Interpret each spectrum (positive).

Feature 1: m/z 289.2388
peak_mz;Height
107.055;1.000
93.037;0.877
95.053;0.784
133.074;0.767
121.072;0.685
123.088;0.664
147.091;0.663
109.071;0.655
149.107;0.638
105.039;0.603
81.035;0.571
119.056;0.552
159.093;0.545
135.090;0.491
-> Small ions: 149.107 C9H13N2+. Elutes at 7.6 min.

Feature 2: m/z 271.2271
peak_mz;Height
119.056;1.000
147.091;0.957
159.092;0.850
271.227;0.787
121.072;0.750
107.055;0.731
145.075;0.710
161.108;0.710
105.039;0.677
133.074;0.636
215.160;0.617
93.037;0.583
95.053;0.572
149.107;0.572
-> Unknown. Elutes at 7.6 min.

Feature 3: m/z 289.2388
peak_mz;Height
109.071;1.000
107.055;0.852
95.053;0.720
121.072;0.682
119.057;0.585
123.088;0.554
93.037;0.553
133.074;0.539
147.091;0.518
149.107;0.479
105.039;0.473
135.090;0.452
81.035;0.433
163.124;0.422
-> Small ions: 149.107 C9H13N2+. Elutes at 7.6 min.

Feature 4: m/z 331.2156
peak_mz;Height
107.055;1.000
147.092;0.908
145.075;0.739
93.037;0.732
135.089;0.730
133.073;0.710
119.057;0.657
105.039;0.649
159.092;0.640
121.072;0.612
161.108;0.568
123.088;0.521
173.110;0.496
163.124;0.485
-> No confident match or formula. Elutes at 7.6 min.

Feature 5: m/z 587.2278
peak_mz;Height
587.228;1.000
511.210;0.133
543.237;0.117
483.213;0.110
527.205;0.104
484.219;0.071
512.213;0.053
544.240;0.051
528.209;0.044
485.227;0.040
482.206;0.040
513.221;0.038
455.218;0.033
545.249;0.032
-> Ranked ion formulas (unconfirmed): C26H39N2O11S+, score 0.12. Losses from the precursor: CO2 to 543.237, C2H4O2 to 527.205. Elutes at 7.6 min.

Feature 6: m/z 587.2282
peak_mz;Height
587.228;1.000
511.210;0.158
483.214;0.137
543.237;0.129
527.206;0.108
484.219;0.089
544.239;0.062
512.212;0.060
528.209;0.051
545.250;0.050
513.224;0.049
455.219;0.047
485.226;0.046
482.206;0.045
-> Ranked ion formulas (unconfirmed): C26H39N2O11S+, score 0.40. Losses from the precursor: CO2 to 543.237, C2H4O2 to 527.206. Elutes at 7.6 min.

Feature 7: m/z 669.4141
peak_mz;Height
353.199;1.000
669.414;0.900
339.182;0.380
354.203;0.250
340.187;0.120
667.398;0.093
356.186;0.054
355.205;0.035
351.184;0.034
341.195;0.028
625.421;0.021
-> Ranked ion formulas (unconfirmed): C38H57N2O8+, score 0.09. Elutes at 7.7 min.

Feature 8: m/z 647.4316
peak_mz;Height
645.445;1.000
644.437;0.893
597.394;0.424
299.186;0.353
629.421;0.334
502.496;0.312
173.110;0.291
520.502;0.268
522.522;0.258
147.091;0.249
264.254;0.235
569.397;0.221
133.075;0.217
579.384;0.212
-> Losses from the precursor: H2O to 629.421. Elutes at 7.7 min.

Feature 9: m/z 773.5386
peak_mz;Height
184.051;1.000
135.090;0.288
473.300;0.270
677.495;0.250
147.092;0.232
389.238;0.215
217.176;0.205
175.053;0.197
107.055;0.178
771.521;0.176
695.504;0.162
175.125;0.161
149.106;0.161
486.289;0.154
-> Unknown. Elutes at 7.7 min.

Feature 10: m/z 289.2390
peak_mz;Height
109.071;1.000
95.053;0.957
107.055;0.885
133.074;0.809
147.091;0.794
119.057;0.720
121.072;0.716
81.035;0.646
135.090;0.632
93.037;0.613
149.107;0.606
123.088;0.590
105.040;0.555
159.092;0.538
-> Small ions: 149.107 C9H13N2+. Elutes at 7.7 min.

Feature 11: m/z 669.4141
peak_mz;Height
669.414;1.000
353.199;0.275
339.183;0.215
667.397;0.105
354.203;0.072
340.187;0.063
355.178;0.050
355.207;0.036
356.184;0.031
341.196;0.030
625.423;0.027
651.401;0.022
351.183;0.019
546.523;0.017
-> Ranked ion formulas (unconfirmed): C38H57N2O8+, score 0.25. Elutes at 7.8 min.

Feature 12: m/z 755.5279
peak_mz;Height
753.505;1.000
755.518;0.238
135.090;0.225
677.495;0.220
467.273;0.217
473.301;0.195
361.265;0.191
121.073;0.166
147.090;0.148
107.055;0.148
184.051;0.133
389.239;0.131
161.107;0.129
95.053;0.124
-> Small ions: 161.107 C10H13N2+. Elutes at 7.8 min.

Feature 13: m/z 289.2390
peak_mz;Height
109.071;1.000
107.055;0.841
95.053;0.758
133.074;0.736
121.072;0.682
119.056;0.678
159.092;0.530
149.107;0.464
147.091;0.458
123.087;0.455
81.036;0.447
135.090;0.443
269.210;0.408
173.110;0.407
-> Unknown. Elutes at 7.8 min.

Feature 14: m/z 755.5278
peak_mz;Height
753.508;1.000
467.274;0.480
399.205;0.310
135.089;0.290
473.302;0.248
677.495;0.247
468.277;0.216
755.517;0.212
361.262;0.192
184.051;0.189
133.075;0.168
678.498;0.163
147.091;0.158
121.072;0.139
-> Unknown. Elutes at 7.8 min.

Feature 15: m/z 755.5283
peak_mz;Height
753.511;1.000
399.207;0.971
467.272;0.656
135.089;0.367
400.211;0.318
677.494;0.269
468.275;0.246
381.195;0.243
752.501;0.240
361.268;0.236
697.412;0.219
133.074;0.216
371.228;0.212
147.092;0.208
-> No confident match or formula. Elutes at 7.8 min.

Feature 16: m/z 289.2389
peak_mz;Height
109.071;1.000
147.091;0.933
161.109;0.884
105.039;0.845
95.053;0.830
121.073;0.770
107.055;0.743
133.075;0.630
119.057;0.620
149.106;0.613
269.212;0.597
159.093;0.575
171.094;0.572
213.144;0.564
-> Unassigned. Elutes at 7.8 min.

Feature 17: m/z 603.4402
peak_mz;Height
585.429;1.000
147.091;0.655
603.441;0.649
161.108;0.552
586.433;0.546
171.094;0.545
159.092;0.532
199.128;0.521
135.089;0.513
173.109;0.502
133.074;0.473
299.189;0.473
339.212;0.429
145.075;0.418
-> Losses from the precursor: H2O to 585.429. Elutes at 7.8 min.

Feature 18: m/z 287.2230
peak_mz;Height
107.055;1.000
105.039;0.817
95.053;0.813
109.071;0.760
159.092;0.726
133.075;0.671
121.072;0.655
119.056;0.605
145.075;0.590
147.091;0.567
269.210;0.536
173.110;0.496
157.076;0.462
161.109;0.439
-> Small ions: 157.076 C10H9N2+. Elutes at 7.9 min.

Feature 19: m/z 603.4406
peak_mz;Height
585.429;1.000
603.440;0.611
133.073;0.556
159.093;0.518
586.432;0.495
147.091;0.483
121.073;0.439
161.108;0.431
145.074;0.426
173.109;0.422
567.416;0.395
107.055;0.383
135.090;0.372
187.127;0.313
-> Losses from the precursor: H2O to 585.429. Elutes at 7.9 min.

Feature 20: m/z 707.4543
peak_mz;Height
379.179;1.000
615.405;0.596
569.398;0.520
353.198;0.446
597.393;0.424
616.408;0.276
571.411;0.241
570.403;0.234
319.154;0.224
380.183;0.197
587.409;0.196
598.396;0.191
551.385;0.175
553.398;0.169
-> No confident match or formula. Elutes at 7.9 min.

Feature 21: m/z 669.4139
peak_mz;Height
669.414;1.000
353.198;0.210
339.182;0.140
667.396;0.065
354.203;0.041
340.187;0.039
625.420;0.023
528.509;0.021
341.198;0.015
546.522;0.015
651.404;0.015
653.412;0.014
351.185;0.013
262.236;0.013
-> Ranked ion formulas (unconfirmed): C38H57N2O8+, score 0.13. Elutes at 7.9 min.

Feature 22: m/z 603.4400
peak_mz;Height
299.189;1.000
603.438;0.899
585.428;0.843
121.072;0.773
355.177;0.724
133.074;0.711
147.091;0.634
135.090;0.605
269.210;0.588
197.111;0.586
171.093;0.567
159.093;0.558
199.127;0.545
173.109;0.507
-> Losses from the precursor: H2O to 585.428. Elutes at 7.9 min.

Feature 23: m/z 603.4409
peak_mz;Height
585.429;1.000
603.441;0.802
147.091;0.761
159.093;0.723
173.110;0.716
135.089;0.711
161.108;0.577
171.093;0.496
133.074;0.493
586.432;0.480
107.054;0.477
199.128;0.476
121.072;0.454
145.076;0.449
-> Losses from the precursor: H2O to 585.429. Small ions: 145.076 C9H9N2+. Elutes at 8.1 min.

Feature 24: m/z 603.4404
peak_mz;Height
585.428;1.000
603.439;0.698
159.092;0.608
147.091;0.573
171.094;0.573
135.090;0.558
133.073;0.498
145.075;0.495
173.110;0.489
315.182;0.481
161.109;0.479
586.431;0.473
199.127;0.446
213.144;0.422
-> Losses from the precursor: H2O to 585.428. Elutes at 8.1 min.

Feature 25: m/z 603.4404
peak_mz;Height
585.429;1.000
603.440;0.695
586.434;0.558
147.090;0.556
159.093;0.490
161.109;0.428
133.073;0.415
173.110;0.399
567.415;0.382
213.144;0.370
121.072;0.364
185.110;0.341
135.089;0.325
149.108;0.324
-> Losses from the precursor: H2O to 585.429. Elutes at 8.1 min.

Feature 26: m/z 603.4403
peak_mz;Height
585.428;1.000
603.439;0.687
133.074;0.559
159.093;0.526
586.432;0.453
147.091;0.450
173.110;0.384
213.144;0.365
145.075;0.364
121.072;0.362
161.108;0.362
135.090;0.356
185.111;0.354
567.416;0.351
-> Losses from the precursor: H2O to 585.428. Elutes at 8.1 min.

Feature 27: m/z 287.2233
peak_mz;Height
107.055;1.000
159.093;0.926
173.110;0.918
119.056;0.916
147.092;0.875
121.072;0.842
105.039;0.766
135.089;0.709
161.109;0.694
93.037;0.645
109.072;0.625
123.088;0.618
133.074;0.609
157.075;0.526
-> No confident match or formula. Elutes at 8.2 min.

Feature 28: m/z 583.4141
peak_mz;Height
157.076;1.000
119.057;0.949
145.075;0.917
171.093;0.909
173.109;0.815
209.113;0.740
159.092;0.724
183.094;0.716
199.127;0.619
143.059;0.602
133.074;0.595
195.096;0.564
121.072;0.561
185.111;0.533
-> Small ions: 157.076 C10H9N2+. Elutes at 8.2 min.

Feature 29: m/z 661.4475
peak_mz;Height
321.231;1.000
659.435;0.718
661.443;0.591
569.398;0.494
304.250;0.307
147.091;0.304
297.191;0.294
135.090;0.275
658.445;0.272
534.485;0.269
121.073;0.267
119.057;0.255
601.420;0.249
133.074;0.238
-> Unknown. Elutes at 8.2 min.

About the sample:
Organism: Sarcophyton glaucum
MS platform: maXis
Genotype: clade F
Extract: dichloromethane-methanol (1:1)
Material: soft coral tissue, dried
Latitude and longitude as deposited: 7.27 N, 134.53 E
Method: C18 reverse phase, ESI positive, maXis
Study: Sarcophyton coral samples from Palau
Tags: coral
